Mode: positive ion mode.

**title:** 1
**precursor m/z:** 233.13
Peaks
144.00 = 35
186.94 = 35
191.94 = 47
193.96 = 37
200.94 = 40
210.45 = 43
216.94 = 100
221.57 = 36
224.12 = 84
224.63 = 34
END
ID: Best ion formula, uncertain: C18H17+. The call may need more than this one scan. Eluted at 3.3 min.

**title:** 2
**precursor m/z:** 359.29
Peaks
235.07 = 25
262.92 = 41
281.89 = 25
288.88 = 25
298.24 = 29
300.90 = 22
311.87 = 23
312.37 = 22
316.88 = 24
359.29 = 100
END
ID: Best ion formula, uncertain: C24H39O2+. The call may need more than this one scan. Eluted at 3.5 min.

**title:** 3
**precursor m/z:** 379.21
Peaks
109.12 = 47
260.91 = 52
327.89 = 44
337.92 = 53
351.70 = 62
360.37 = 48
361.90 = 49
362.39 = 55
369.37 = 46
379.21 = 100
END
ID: Best ion formula, uncertain: C21H31O6+. The call may need more than this one scan. Eluted at 5.2 min.

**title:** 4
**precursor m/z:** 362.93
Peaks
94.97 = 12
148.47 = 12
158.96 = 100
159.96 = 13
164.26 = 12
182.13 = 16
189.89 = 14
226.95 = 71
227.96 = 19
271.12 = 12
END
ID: Likely inorganic or metal-containing ion. This scan alone may not settle the call. Confidence 0.66. Eluted at 12.3 min.

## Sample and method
Source given for the study: Montastraea annularis
MS platform: maXis
Study design: Microbial isolates associated with the coral Montastraea annularis were profiled by mass spectrometry for molecular networking. The runs include isolate extracts, a media blank and a solvent blank.
Run details: method: maXis
Project: M annularis microbial community isolates
Keywords: proteomics
